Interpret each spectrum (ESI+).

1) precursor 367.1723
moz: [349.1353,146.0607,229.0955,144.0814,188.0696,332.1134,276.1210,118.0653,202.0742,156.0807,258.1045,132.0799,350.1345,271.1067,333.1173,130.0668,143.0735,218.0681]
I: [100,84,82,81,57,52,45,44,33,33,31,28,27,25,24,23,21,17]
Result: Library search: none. Candidate ion formulas, none certain: C18H27N2O4S+ (score 0.12, explains 86%). Low-mass fragments fit 144.0814 C10H10N+. Retention time: 363 s.

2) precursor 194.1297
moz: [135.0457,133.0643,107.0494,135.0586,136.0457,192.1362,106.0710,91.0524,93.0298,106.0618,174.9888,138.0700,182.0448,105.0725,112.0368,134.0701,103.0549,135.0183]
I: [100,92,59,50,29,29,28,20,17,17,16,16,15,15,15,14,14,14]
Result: Tentative composition C10H16N3O+. This spectrum alone may not be enough to confirm it. Some main peaks are unassigned, so the spectrum may be mixed. Retention time: 378 s.

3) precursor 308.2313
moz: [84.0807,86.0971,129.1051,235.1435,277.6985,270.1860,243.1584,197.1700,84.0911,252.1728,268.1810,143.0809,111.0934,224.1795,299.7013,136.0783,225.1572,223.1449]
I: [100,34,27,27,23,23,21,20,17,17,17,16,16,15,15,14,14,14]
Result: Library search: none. No formula scored well. Low-mass fragments fit 111.0934 C6H11N2+, 86.0971 C5H12N+, 84.0807 C5H10N+. Retention time: 367 s.

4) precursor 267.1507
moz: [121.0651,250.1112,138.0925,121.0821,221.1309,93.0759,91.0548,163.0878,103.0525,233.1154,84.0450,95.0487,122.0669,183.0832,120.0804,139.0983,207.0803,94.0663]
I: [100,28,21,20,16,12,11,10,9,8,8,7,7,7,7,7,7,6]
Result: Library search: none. Candidate ion formulas, none certain: C17H19N2O+ (score 0.75, explains 70%). If right, neutral C17H18N2O, [M+H]+. Assuming C17H19N2O+: fragments: 207.0803 C15H11O+, 163.0878 C9H11N2O+, 138.0925 C8H12NO+, 121.0651 C8H9O+, 120.0804 C8H10N+, 103.0525 C8H7+, 95.0487 C6H7O+, 94.0663 C6H8N+, 91.0548 C7H7+, 84.0450 C4H6NO+. Retention time: 386 s.

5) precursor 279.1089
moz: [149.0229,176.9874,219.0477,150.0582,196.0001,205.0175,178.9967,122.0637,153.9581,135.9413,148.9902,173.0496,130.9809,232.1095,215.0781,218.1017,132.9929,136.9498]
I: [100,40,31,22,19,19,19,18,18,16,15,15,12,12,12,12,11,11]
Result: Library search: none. No formula scored well. Retention time: 378 s.

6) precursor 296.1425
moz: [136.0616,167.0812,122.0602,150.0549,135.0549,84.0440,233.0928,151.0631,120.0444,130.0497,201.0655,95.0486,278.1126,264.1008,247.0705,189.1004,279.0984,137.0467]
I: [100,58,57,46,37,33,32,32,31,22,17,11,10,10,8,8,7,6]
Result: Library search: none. Candidate ion formulas, none certain: C17H18N3O2+ (score 0.76, explains 86%). If right, neutral C17H17N3O2, [M+H]+. Assuming C17H18N3O2+: assigned ions: 201.0655 C11H9N2O2+, 189.1004 C11H13N2O+, 167.0812 C8H11N2O2+, 150.0549 C8H8NO2+, 135.0549 C7H7N2O+, 122.0602 C7H8NO+, 120.0444 C7H6NO+, 95.0486 C6H7O+, 84.0440 C4H6NO+. Retention time: 371 s.

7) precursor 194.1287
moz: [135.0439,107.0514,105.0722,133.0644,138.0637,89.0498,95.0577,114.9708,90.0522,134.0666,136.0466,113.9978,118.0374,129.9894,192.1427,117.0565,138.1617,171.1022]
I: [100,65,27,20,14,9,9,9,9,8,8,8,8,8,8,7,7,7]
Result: Tentative composition C10H16N3O+. This spectrum alone may not be enough to confirm it. Retention time: 417 s.

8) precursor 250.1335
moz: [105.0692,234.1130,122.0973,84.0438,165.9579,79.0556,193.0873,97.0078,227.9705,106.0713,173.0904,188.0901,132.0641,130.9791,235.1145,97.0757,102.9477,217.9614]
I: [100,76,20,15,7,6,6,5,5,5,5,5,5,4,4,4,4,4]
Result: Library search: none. No formula scored well. Low-mass fragments fit 122.0973 C8H12N+, 79.0556 C6H7+. Retention time: 423 s.

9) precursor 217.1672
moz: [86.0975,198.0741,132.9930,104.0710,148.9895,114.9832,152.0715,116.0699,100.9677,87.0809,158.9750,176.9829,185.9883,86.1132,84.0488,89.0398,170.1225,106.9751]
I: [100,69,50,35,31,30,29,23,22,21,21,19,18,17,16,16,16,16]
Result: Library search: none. No formula scored well. Low-mass fragments fit 116.0699 C5H10NO2+, 104.0710 C4H10NO2+, 86.0975 C5H12N+. Retention time: 358 s.

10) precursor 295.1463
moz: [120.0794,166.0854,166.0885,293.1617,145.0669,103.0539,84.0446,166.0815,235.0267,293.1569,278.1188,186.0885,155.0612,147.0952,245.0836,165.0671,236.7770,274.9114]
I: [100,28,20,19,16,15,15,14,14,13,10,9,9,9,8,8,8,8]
assignment: ["C8H10N+ loss of C10H9NO2","C9H12NO2+ loss of C9H7N",null,null,null,"C8H7+ loss of C10H12N2O2","C4H6NO+",null,null,null,"C18H16NO2+ loss of NH3",null,"C10H7N2+ loss of C8H12O2",null,null,"C8H9N2O2+ loss of C10H10",null,null]
Result: Tentative composition C18H19N2O2+. (p = 0.69). Retention time: 403 s.

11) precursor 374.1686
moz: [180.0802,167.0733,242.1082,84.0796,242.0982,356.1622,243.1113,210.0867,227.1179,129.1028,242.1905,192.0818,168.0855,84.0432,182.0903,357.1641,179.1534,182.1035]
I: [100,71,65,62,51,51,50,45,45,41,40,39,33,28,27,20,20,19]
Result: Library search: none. No formula scored well. Low-mass fragments fit 84.0796 C5H10N+. Retention time: 399 s.

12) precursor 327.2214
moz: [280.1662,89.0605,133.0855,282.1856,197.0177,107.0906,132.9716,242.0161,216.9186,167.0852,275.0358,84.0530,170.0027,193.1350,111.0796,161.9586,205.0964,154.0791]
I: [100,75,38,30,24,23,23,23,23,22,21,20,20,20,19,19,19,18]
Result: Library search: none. Candidate ion formulas, none certain: C18H31O5+ (score 0.12, explains 42%). Low-mass fragments fit 89.0605 C4H9O2+. Retention time: 414 s.

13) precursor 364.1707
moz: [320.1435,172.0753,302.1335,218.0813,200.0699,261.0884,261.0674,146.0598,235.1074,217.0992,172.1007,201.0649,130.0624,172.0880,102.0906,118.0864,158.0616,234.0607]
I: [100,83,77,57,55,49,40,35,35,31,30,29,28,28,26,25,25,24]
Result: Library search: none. Candidate ion formulas, none certain: C21H22N3O3+ (score 0.09, explains 92%). Low-mass fragments fit 118.0864 C5H12NO2+. Retention time: 386 s.

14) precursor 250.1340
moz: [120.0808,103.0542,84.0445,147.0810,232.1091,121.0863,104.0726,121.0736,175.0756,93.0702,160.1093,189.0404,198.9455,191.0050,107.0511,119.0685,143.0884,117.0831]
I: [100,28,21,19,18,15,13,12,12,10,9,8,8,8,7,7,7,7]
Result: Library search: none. No formula scored well. Mass differences fit C6H10O4 to 104.0726. Low-mass fragments fit 104.0726 C4H10NO2+. Retention time: 383 s.

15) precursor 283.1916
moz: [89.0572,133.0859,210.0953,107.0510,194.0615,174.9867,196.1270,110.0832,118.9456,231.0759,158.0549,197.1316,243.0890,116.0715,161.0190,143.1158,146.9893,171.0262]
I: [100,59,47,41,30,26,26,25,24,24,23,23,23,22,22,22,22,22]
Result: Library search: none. No formula scored well. Retention time: 397 s.

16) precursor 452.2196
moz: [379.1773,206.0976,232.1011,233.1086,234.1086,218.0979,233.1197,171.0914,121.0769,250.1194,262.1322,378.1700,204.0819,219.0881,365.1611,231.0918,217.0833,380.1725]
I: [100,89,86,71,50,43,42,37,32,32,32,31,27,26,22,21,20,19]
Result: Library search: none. Candidate ion formulas, none certain: C25H30N3O5+ (score 0.32, explains 100%). Retention time: 409 s.

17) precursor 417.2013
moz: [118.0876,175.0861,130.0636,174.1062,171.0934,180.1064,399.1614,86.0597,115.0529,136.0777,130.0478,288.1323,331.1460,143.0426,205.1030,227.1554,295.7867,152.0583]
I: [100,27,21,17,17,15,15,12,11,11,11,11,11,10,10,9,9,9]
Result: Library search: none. No formula scored well. Low-mass fragments fit 118.0876 C5H12NO2+, 86.0597 C4H8NO+. Retention time: 373 s.

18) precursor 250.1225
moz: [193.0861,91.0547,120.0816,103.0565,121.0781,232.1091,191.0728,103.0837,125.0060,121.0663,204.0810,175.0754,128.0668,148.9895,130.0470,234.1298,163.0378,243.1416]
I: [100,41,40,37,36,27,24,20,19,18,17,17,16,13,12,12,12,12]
assignment: ["C11H13O3+ loss of CH3N3","C7H7+ loss of C5H9N3O3","C8H10N+ loss of C4H6N2O3",null,null,"C12H14N3O2+ loss of H2O",null,null,null,"C8H9O+ loss of C4H7N3O2",null,"C11H11O2+ loss of CH5N3O",null,null,null,null,null,null]
Result: Tentative composition C12H16N3O3+. This scan alone may not settle the call. (p = 0.65). Retention time: 350 s.
Chance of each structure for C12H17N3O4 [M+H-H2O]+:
Agaritine, NC(CCC(=O)NNc1ccc(CO)cc1)C(=O)O 0.21
none of these 0.79

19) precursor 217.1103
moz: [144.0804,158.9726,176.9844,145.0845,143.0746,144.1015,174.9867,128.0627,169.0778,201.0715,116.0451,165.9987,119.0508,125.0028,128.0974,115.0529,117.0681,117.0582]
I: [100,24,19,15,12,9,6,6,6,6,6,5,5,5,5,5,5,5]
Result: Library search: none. Candidate ion formulas, none certain: C11H13N4O+ (score 0.22, explains 53%). Retention time: 409 s.

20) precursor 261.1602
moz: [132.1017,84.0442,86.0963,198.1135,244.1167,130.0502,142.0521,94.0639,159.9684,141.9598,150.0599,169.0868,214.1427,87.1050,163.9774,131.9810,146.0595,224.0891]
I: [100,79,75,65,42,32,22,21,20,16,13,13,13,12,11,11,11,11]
assignment: ["C6H14NO2+ loss of C9H7N","C4H6NO+ loss of C11H15NO","C5H12N+ loss of C10H9NO2",null,null,null,null,"C6H8N+ loss of C9H13NO2",null,null,null,null,null,null,null,null,"C9H8NO+ loss of C6H13NO",null]
Result: Ion C15H21N2O2+, likely [M+H]+ of C15H20N2O2; structure open. This scan alone may not settle the call. (p = 0.81). Retention time: 380 s.

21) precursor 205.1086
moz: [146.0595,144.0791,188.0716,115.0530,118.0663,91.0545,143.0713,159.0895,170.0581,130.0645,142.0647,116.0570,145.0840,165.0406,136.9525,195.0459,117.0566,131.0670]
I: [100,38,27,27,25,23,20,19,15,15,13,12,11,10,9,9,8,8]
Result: Reads as calcium adduct ion (CaC6H19N3O2+). This scan alone may not settle the call. (p = 0.66). Retention time: 375 s.

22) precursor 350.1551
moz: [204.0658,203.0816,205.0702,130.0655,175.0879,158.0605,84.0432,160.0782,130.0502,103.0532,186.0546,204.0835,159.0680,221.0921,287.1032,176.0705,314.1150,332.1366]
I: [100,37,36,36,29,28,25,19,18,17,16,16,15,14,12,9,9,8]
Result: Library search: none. Candidate ion formulas, none certain: C17H24N3O3S+ (score 0.26, explains 90%). Retention time: 361 s.

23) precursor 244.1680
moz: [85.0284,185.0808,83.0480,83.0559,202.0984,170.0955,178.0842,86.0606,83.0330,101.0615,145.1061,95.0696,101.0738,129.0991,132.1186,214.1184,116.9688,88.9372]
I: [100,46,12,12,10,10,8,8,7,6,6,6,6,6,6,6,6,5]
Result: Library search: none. Candidate ion formulas, none certain: C11H22N3O3+ (score 0.13, explains 52%). Low-mass fragments fit 101.0615 C5H9O2+, 86.0606 C4H8NO+. Retention time: 393 s.

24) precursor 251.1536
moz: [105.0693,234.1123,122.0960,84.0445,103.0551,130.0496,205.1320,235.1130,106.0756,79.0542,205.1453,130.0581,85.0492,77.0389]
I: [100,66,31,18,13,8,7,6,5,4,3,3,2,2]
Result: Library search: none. Candidate ion formulas, none certain: C12H19N4O2+ (score 0.30, explains 81%). Retention time: 425 s.

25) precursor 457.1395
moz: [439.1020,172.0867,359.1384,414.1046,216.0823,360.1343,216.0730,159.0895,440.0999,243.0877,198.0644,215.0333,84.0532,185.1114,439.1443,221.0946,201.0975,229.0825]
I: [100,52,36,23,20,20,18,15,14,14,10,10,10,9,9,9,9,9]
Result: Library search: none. Candidate ion formulas, none certain: C21H21N4O8+ (score 0.08, explains 86%). Retention time: 412 s.
